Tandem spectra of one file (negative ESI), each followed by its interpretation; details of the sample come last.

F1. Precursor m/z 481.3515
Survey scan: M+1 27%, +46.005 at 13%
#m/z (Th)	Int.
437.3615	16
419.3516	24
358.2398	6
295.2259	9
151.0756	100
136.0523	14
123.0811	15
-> Ion C28H49O6-, likely [M-H]- of C28H50O6; structure open. Estimated probability 0.73. Retention 129 s. CE 35.
Assigned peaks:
- 123.0811 = C8H11O-
- 151.0756 = C9H11O2-
- 295.2259 = C18H31O3-
- 419.3516 = C27H47O3- loss of CH2O3
- 437.3615 = C27H49O4- loss of CO2

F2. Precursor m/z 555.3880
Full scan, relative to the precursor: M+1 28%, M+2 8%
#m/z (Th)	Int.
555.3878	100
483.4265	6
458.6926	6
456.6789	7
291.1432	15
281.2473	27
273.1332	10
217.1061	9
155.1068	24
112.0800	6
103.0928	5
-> Formula candidates: C31H55O8-, score 0.74. The first would be C31H56O8 as [M-H]-. If C31H55O8-: fragments: 291.1432 C13H23O7-, 281.2473 C18H33O2-, 273.1332 C13H21O6-, 217.1061 C10H17O5-, 155.1068 C9H15O2-. Retention 132 s. CE 35.

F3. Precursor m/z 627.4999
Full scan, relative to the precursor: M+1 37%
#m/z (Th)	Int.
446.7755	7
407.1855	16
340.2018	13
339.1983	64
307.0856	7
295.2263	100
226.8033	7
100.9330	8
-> Formula candidates: C40H67O5-, score 0.42. Retention 120 s. CE 35.

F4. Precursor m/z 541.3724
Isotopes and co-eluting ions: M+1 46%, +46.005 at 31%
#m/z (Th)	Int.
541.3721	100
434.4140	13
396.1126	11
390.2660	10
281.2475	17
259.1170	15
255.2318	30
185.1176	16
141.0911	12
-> Ion C30H53O8-, likely [M-H]- of C30H54O8; structure open. A better scan would help confirm this. Estimated probability 0.90. Retention 130 s. CE 35.
Assigned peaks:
- 141.0911 = C8H13O2-
- 185.1176 = C10H17O3-
- 255.2318 = C16H31O2-
- 259.1170 = C12H19O6-
- 281.2475 = C18H33O2-
- 541.3721 = precursor

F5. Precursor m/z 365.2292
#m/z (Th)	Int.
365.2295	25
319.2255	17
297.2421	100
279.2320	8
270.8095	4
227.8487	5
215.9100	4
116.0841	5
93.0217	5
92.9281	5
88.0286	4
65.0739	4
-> Formula candidates: C21H33O5-, score 0.19. The spectrum may be mixed. Retention 120 s. CE 35.

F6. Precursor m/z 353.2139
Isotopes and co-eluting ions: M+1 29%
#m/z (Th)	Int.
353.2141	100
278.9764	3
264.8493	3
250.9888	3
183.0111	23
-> Ion formula probably C20H33O3S-. A better scan would help confirm this. Estimated probability 0.69. Retention 126 s. CE 35.
Chance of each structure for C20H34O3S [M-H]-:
- 4-dodecan-4-yl-2,5-dimethylbenzenesulfonic acid, CCCCCCCCC(CCC)c1cc(C)c(S(=O)(=O)O)cc1C 0.05
- 5-dodecan-5-yl-2,4-dimethylbenzenesulfonic acid, CCCCCCCC(CCCC)c1cc(S(=O)(=O)O)c(C)cc1C 0.04
- 4-tetradecylbenzenesulfonic acid, CCCCCCCCCCCCCCc1ccc(S(=O)(=O)O)cc1 0.03
- none of these 0.88
Assigned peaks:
- 183.0111 = C8H7O3S-
- 353.2141 = precursor

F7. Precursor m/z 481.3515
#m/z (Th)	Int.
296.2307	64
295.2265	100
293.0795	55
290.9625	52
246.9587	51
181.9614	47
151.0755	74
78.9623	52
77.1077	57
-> The ion is C28H49O6-. A better scan would help confirm this. Much of the strong signal is not assigned to this ion. The spectrum may be mixed. Retention 126 s. CE 35.

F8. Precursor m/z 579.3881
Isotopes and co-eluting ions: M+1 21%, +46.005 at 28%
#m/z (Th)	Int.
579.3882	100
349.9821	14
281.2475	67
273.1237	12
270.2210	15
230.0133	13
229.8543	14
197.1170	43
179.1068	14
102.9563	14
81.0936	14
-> Ion formula probably C33H55O8-. A better scan would help confirm this. Estimated probability 0.73. Retention 128 s. CE 35.
Assigned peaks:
- 179.1068 = C11H15O2-
- 197.1170 = C11H17O3-
- 281.2475 = C18H33O2-
- 579.3882 = precursor

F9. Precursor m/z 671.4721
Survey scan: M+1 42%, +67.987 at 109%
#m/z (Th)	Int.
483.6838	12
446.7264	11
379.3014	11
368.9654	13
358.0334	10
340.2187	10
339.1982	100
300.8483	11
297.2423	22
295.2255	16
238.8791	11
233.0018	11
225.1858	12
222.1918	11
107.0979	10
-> Ion C37H67O10-, likely [M+HCOO]- of C36H66O8; structure open. Another ion of the same compound would help confirm this. Estimated probability 0.78. Retention 126 s. CE 35.
Assigned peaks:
- 225.1858 = C14H25O2-
- 295.2255 = C18H31O3-
- 297.2423 = C18H33O3-
- 379.3014 = C20H43O6-

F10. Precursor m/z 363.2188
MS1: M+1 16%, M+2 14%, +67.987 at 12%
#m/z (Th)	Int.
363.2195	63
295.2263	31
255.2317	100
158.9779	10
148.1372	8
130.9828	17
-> Ion formula probably C18H35O5S-. A better scan would help confirm this. Estimated probability 0.70. Retention 130 s. CE 35.
Chance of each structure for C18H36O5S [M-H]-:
- 2-hexadecanoyloxyethanesulfonic acid, CCCCCCCCCCCCCCCC(=O)OCCS(=O)(=O)O 0.22
- 1-hydroxyethylsulfonyl hexadecanoate, CCCCCCCCCCCCCCCC(=O)OS(=O)(=O)C(C)O 0.04
- none of these 0.74
Assigned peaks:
- 255.2317 = C16H31O2-
- 295.2263 = C18H31O3- loss of H4O2S
- 363.2195 = precursor

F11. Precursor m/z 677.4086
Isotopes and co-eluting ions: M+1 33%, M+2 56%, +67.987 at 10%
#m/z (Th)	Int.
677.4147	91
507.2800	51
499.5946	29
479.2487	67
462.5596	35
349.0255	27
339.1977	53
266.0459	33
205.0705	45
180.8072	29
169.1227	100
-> Tentatively CCCCCCCCCC(CC(=O)OC(CCCCCCC)CC(=O)O)OC1OC(C)C(O)C(O)C1OC1OC(C)C(O)C(O)C1O or a related isomer (C34H62O13, [M-H]-). A better scan would help confirm this. Estimated probability 0.51. Retention 120 s. CE 35.
Chance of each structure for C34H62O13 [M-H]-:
- CCCCCCCCCC(CC(=O)O)OC(=O)CC(CCCCCCC)OC1OC(C)C(O)C(O)C1OC1OC(C)C(O)C(O)C1O 0.19
- CCCCCCCCCC(CC(=O)OC(CCCCCCC)CC(=O)O)OC1OC(C)C(O)C(O)C1OC1OC(C)C(O)C(O)C1O 0.04
- none of these 0.77
Assigned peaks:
- 169.1227 = C10H17O2-
- 205.0705 = C8H13O6-
- 339.1977 = C22H27O3-
- 479.2487 = C22H39O11-
- 507.2800 = C24H43O11-
- 677.4147 = precursor

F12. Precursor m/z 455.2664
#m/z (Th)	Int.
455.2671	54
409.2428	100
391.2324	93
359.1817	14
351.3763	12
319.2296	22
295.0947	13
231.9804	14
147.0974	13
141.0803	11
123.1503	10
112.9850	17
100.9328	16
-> Ion formula probably C28H40O3P-. Another ion of the same compound would help confirm this. Much of the strong signal is not assigned to this ion. The spectrum may be mixed. Retention 121 s. CE 35.

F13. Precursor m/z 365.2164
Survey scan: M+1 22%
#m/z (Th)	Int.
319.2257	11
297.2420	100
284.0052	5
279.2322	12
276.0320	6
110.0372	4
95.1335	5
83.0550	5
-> Formula candidates: C21H33O3S-, score 0.17. Retention 122 s. CE 35.

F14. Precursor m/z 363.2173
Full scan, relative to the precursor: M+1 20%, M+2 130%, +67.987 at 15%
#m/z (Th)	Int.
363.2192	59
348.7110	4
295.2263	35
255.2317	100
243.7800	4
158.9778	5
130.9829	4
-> Ion formula probably C18H35O5S-. A better scan would help confirm this. Estimated probability 0.69. Retention 124 s. CE 35.
Chance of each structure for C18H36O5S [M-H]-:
- 2-hexadecanoyloxyethanesulfonic acid, CCCCCCCCCCCCCCCC(=O)OCCS(=O)(=O)O 0.22
- C=C(OCC(CCCCCCCCCC)OS(=O)(=O)O)C(C)(C)C 0.05
- 1-hydroxyethylsulfonyl hexadecanoate, CCCCCCCCCCCCCCCC(=O)OS(=O)(=O)C(C)O 0.04
- none of these 0.69
Assigned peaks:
- 255.2317 = C16H31O2-
- 295.2263 = C18H31O3- loss of H4O2S
- 363.2192 = precursor

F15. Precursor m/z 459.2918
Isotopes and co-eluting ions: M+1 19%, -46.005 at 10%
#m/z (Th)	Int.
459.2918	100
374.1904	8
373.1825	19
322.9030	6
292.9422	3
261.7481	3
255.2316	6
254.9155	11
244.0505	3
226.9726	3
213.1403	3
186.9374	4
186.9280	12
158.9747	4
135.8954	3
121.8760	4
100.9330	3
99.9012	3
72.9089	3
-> The ion is C28H43O3S-. A better scan would help confirm this. Retention 129 s. CE 35.

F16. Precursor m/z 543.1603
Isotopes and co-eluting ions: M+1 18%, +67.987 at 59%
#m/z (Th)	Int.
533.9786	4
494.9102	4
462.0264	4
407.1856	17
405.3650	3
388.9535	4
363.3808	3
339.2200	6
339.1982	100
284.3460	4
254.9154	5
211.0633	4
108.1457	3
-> Formula candidates: C19H32N2O14P-, score 0.12. Retention 123 s. CE 35.

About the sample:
Organism: Homo sapiens
Mass spectrometer: Obitrap ID-X Tribrid
Study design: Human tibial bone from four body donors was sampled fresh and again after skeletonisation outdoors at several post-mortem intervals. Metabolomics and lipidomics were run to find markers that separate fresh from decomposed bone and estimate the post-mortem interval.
Sample: clinical group: deceased body donor; material: tibial bone; method: HILIC, negative ESI, metabolomics; decomposition stage: Fresh; time: 2-10 days (fresh, pre-placement)
Study: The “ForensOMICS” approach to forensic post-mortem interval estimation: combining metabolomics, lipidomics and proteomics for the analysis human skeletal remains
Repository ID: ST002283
